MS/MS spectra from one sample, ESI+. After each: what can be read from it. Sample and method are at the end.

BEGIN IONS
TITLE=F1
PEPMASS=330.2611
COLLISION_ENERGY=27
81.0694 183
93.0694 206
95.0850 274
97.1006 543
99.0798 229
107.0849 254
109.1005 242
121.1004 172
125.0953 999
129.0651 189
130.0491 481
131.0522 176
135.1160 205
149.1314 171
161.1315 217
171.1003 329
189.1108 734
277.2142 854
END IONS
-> Low-mass fragments fit 171.1003 C9H15O3+, 130.0491 C5H8NO3+, 129.0651 C5H9N2O2+, 125.0953 C8H13O+, 121.1004 C9H13+, 109.1005 C8H13+, 107.0849 C8H11+, 99.0798 C6H11O+, 97.1006 C7H13+, 95.0850 C7H11+, 93.0694 C7H9+, 81.0694 C6H9+. No confident formula. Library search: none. tR 1.2 min.

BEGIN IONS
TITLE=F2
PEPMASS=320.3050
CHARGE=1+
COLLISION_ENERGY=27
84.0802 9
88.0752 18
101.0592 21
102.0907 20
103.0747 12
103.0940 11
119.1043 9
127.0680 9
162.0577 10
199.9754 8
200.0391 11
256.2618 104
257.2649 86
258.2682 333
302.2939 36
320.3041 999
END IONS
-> Precursor loses H2O to 302.2939. Low-mass fragments fit 102.0907 C5H12NO+, 101.0592 C5H9O2+, 88.0752 C4H10NO+. No confident formula. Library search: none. tR 1.2 min.

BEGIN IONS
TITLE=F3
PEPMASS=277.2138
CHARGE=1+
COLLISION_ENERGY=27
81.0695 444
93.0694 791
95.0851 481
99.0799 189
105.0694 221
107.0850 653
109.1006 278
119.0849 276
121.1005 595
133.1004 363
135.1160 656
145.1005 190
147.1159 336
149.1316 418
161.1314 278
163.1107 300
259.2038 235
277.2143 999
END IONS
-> Low-mass fragments fit 163.1107 C11H15O+, 161.1314 C12H17+, 149.1316 C11H17+, 147.1159 C11H15+, 145.1005 C11H13+, 135.1160 C10H15+, 133.1004 C10H13+, 121.1005 C9H13+, 119.0849 C9H11+, 109.1006 C8H13+, 107.0850 C8H11+, 105.0694 C8H9+, 99.0799 C6H11O+, 95.0851 C7H11+, 93.0694 C7H9+, 81.0695 C6H9+. Candidate ion formulas, none certain: C16H30NaO2+ (score 0.10, explains 80%). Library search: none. tR 1.2 min.

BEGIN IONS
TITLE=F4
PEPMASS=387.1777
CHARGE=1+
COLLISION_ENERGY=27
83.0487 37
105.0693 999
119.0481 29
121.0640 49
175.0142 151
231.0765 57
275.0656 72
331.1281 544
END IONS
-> Candidate ion formulas, none certain: C15H32O9P+ (score 0.63, explains 75%). The first would be C15H31O9P as [M+H]+. Under C15H32O9P+: peaks explained: 175.0142 C6H8O4P+, 121.0640 C8H9O+, 105.0693 C8H9+. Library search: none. tR 1.2 min.

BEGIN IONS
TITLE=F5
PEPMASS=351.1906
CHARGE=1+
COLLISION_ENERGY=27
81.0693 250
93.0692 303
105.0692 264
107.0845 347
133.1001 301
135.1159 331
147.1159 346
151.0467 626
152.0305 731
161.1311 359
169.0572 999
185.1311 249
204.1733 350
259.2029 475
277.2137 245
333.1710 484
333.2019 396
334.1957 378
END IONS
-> Low-mass fragments fit 161.1311 C12H17+, 147.1159 C11H15+, 135.1159 C10H15+, 133.1001 C10H13+, 107.0845 C8H11+, 105.0692 C8H9+, 93.0692 C7H9+, 81.0693 C6H9+. No confident formula. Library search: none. tR 1.2 min.

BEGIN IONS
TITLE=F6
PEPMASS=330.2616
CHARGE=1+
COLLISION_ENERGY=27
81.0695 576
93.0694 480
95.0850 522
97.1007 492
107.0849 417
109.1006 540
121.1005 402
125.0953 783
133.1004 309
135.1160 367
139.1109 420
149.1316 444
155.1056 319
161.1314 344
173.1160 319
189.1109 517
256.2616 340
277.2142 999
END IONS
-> Low-mass fragments fit 173.1160 C9H17O3+, 155.1056 C9H15O2+, 139.1109 C9H15O+, 125.0953 C8H13O+, 121.1005 C9H13+, 109.1006 C8H13+, 107.0849 C8H11+, 97.1007 C7H13+, 95.0850 C7H11+, 93.0694 C7H9+, 81.0695 C6H9+. No confident formula. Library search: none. tR 1.3 min.

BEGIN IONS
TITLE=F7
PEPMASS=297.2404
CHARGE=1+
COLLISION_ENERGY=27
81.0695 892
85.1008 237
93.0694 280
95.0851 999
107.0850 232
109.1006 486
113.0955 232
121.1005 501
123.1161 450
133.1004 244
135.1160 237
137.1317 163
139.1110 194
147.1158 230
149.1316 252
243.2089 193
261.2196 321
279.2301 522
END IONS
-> Low-mass fragments fit 149.1316 C11H17+, 139.1110 C9H15O+, 137.1317 C10H17+, 135.1160 C10H15+, 123.1161 C9H15+, 121.1005 C9H13+, 113.0955 C7H13O+, 109.1006 C8H13+, 107.0850 C8H11+, 95.0851 C7H11+, 93.0694 C7H9+, 85.1008 C6H13+, 81.0695 C6H9+. No confident formula. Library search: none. tR 1.3 min.

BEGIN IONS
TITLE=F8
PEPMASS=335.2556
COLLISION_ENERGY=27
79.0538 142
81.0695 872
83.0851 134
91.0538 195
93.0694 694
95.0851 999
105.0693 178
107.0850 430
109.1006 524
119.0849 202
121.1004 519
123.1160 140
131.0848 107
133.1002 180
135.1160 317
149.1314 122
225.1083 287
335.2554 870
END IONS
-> Low-mass fragments fit 149.1314 C11H17+, 135.1160 C10H15+, 133.1002 C10H13+, 131.0848 C10H11+, 123.1160 C9H15+, 121.1004 C9H13+, 119.0849 C9H11+, 109.1006 C8H13+, 107.0850 C8H11+, 105.0693 C8H9+, 95.0851 C7H11+, 93.0694 C7H9+, 91.0538 C7H7+, 83.0851 C6H11+, 81.0695 C6H9+, 79.0538 C6H7+. Commonly read as 91.0538 (benzyl or tropylium), though other structures fit. Candidate ion formulas, none certain: C19H36NaO3+ (score 0.17, explains 92%). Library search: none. The spectrum may be mixed. tR 1.3 min.

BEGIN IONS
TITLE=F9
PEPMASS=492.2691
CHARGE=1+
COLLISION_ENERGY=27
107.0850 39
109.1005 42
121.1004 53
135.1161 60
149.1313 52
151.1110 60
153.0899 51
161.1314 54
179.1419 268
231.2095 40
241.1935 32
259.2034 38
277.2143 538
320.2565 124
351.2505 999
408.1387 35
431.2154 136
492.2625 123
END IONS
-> Low-mass fragments fit 161.1314 C12H17+, 151.1110 C10H15O+, 149.1313 C11H17+, 135.1161 C10H15+, 121.1004 C9H13+. Candidate ion formulas, none certain: C21H44NNaO8P+ (score 0.12, explains 97%). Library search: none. tR 1.1 min.

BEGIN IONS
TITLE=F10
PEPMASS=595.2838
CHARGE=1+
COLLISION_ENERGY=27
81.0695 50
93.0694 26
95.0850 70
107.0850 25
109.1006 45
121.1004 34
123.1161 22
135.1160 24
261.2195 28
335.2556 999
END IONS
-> Candidate ion formulas, none certain: C41H39O4+ (score 0.58, explains 94%). The first would be C41H38O4 as [M+H]+. Under C41H39O4+: main product ions: 109.1006 C8H13+, 95.0850 C7H11+, 81.0695 C6H9+. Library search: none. tR 1.2 min.

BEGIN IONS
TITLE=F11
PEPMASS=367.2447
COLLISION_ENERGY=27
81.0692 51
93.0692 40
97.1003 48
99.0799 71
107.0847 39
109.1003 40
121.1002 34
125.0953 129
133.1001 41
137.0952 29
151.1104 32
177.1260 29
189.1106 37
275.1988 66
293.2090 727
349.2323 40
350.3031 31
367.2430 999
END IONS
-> Low-mass fragments fit 133.1001 C10H13+, 125.0953 C8H13O+, 109.1003 C8H13+, 107.0847 C8H11+, 99.0799 C6H11O+, 97.1003 C7H13+, 93.0692 C7H9+, 81.0692 C6H9+. Candidate ion formulas, none certain: C19H36NaO5+ (score 0.14, explains 93%). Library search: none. tR 1.2 min.

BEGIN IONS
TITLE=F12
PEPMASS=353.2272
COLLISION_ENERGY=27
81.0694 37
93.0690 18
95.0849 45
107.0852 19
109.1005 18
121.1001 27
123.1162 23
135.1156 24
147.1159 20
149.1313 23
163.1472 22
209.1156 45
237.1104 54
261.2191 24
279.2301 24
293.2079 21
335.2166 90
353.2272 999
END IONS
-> Candidate ion formulas, none certain: C15H33N2O7+ (score 0.57, explains 79%). The first would be C15H32N2O7 as [M+H]+. Under C15H33N2O7+: main product ions: 335.2166 C15H31N2O6+, 209.1156 C12H17O3+, 163.1472 C12H19+, 149.1313 C11H17+, 147.1159 C11H15+, 135.1156 C10H15+, 123.1162 C9H15+, 121.1001 C9H13+, 109.1005 C8H13+, 107.0852 C8H11+, 95.0849 C7H11+, 93.0690 C7H9+, 81.0694 C6H9+. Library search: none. tR 1.2 min.

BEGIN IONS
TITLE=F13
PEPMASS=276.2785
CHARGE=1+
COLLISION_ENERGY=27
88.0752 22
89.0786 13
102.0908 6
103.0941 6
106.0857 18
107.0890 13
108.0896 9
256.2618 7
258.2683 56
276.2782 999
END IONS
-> No confident formula. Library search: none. tR 1.2 min.

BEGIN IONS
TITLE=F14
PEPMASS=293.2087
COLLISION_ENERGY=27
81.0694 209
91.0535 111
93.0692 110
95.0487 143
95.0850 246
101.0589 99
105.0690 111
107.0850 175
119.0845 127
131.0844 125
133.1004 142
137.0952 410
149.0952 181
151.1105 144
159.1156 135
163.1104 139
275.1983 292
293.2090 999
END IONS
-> Low-mass fragments fit 163.1104 C11H15O+, 159.1156 C12H15+, 151.1105 C10H15O+, 149.0952 C10H13O+, 137.0952 C9H13O+, 133.1004 C10H13+, 131.0844 C10H11+, 119.0845 C9H11+, 107.0850 C8H11+, 105.0690 C8H9+, 101.0589 C5H9O2+, 95.0850 C7H11+, 95.0487 C6H7O+, 93.0692 C7H9+, 91.0535 C7H7+, 81.0694 C6H9+. Commonly read as 91.0535 (benzyl or tropylium), though other structures fit. No confident formula. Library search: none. tR 1.2 min.

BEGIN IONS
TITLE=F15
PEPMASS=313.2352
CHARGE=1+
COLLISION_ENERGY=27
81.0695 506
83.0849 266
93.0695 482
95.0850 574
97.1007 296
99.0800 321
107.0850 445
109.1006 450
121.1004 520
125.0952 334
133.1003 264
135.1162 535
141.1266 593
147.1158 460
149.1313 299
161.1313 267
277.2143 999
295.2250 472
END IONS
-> Low-mass fragments fit 149.1313 C11H17+, 141.1266 C9H17O+, 135.1162 C10H15+, 125.0952 C8H13O+, 121.1004 C9H13+, 109.1006 C8H13+, 107.0850 C8H11+, 99.0800 C6H11O+, 97.1007 C7H13+, 95.0850 C7H11+, 93.0695 C7H9+, 83.0849 C6H11+, 81.0695 C6H9+. No confident formula. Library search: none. tR 1.2 min.

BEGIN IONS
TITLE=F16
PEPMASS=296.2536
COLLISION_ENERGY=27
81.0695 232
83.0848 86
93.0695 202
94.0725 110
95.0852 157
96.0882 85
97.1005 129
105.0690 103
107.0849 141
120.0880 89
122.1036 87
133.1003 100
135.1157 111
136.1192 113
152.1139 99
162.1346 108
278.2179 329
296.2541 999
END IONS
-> Low-mass fragments fit 95.0852 C7H11+, 93.0695 C7H9+, 83.0848 C6H11+, 81.0695 C6H9+. No confident formula. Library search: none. tR 1.3 min.

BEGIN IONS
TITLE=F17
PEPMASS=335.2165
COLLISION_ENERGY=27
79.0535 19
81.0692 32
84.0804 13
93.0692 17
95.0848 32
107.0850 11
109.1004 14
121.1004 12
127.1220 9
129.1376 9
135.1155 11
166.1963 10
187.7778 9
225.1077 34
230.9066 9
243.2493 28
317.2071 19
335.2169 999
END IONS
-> Low-mass fragments fit 129.1376 C7H17N2+, 127.1220 C7H15N2+, 121.1004 C9H13+, 109.1004 C8H13+, 107.0850 C8H11+, 95.0848 C7H11+, 93.0692 C7H9+, 84.0804 C5H10N+, 81.0692 C6H9+, 79.0535 C6H7+. Commonly read as 84.0804 (lysine or pipecolate immonium), though other structures fit. No confident formula. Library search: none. tR 1.2 min.

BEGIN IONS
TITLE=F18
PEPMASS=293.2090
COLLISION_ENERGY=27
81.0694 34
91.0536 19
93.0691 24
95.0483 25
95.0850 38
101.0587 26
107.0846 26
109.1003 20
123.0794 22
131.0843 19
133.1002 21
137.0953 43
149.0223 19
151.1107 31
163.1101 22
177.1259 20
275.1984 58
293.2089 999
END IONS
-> Low-mass fragments fit 151.1107 C10H15O+, 137.0953 C9H13O+, 133.1002 C10H13+, 131.0843 C10H11+, 123.0794 C8H11O+, 109.1003 C8H13+, 107.0846 C8H11+, 101.0587 C5H9O2+, 95.0850 C7H11+, 95.0483 C6H7O+, 93.0691 C7H9+, 91.0536 C7H7+, 81.0694 C6H9+. Commonly read as 91.0536 (benzyl or tropylium), though other structures fit. No confident formula. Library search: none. tR 1.3 min.

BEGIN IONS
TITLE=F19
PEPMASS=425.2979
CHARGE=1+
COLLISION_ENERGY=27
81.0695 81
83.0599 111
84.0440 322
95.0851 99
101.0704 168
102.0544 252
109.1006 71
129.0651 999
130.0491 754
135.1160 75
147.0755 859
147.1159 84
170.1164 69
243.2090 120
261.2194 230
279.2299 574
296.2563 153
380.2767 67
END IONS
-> Low-mass fragments fit 170.1164 C9H16NO2+, 147.1159 C11H15+, 147.0755 C5H11N2O3+, 135.1160 C10H15+, 130.0491 C5H8NO3+, 129.0651 C5H9N2O2+, 109.1006 C8H13+, 102.0544 C4H8NO2+, 101.0704 C4H9N2O+, 95.0851 C7H11+, 84.0440 C4H6NO+, 83.0599 C4H7N2+, 81.0695 C6H9+. Commonly read as 84.0440 (glutamate or glutamine fragment), though other structures fit. No confident formula. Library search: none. tR 1.2 min.

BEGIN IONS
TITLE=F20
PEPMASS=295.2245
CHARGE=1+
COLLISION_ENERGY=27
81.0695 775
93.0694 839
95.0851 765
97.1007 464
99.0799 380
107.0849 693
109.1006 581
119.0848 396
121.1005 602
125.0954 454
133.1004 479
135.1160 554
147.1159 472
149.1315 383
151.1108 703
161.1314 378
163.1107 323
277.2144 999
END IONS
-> Best ion formula, uncertain: C18H31O3+. Confidence 0.80. tR 1.2 min.
Peak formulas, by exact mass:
- 277.2144 C18H29O2+ (loss of H2O)
- 163.1107 C11H15O+ (loss of C7H16O2)
- 161.1314 C12H17+ (loss of C6H14O3)
- 151.1108 C10H15O+ (loss of C8H16O2)
- 149.1315 C11H17+ (loss of C7H14O3)
- 147.1159 C11H15+ (loss of C7H16O3)
- 135.1160 C10H15+ (loss of C8H16O3)
- 133.1004 C10H13+ (loss of C8H18O3)
- 125.0954 C8H13O+ (loss of C10H18O2)
- 121.1005 C9H13+ (loss of C9H18O3)
- 119.0848 C9H11+ (loss of C9H20O3)
- 109.1006 C8H13+ (loss of C10H18O3)
- 107.0849 C8H11+ (loss of C10H20O3)
- 99.0799 C6H11O+ (loss of C12H20O2)
- 97.1007 C7H13+ (loss of C11H18O3)
- 95.0851 C7H11+
- 93.0694 C7H9+
- 81.0695 C6H9+

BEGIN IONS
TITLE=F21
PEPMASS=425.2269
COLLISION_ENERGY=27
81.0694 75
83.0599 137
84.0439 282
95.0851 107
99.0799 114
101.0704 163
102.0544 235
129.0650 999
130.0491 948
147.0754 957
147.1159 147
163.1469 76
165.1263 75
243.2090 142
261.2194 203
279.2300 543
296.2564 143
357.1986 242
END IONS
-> Low-mass fragments fit 165.1263 C11H17O+, 163.1469 C12H19+, 147.1159 C11H15+, 147.0754 C5H11N2O3+, 130.0491 C5H8NO3+, 129.0650 C5H9N2O2+, 102.0544 C4H8NO2+, 101.0704 C4H9N2O+, 99.0799 C6H11O+, 95.0851 C7H11+, 84.0439 C4H6NO+, 83.0599 C4H7N2+, 81.0694 C6H9+. Commonly read as 84.0439 (glutamate or glutamine fragment), though other structures fit. Candidate ion formulas, none certain: C21H33N2O7+ (score 0.10, explains 91%). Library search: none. The spectrum may be mixed. tR 1.2 min.

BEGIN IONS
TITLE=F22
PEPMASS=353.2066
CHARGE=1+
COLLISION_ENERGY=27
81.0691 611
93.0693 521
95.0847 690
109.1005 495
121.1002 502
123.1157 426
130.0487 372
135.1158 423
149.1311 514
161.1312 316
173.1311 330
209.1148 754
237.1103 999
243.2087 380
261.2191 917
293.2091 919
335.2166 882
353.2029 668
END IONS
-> Low-mass fragments fit 173.1311 C13H17+, 161.1312 C12H17+, 149.1311 C11H17+, 135.1158 C10H15+, 130.0487 C5H8NO3+, 123.1157 C9H15+, 121.1002 C9H13+, 109.1005 C8H13+, 95.0847 C7H11+, 93.0693 C7H9+, 81.0691 C6H9+. No confident formula. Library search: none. tR 1.3 min.

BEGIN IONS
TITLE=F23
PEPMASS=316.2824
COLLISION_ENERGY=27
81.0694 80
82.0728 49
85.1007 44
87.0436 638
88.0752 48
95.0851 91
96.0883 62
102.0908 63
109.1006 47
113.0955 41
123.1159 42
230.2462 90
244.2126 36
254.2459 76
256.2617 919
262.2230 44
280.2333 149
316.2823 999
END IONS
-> Best ion formula, uncertain: C18H38NO3+. Confidence 0.72. tR 1.3 min.
Peak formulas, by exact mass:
- 316.2823 precursor
- 256.2617 C16H34NO+ (loss of C2H4O2)
- 254.2459 C16H32NO+ (loss of C2H6O2)
- 230.2462 C14H32NO+ (loss of C4H6O2)
- 123.1159 C9H15+ (loss of C9H23NO3)
- 113.0955 C7H13O+
- 109.1006 C8H13+
- 102.0908 C5H12NO+
- 95.0851 C7H11+
- 88.0752 C4H10NO+
- 87.0436 C4H7O2+
- 85.1007 C6H13+
- 81.0694 C6H9+

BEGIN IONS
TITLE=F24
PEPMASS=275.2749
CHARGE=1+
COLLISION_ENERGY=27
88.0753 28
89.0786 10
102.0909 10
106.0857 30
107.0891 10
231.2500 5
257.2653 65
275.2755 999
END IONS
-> No confident formula. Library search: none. tR 1.3 min.

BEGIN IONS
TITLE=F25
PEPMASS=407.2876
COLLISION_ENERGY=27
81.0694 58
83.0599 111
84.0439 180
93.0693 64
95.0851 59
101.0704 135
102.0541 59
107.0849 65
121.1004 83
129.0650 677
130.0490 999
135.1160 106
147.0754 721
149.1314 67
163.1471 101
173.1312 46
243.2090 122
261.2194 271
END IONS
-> The ion is C28H40P+. May be an in-source fragment. Some main peaks are unassigned, so the spectrum may be mixed. tR 1.2 min.

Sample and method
Species: Helicoverpa armigera
Instrument: Thermo Fusion Tribrid Orbitrap
Sample metadata: material: whole larvae; treatment: artificial diet with rCanPI-7 protease inhibitor; method: positive mode; time: early response (0.5-6 h); medium: artificial diet; sample source: Early
Title: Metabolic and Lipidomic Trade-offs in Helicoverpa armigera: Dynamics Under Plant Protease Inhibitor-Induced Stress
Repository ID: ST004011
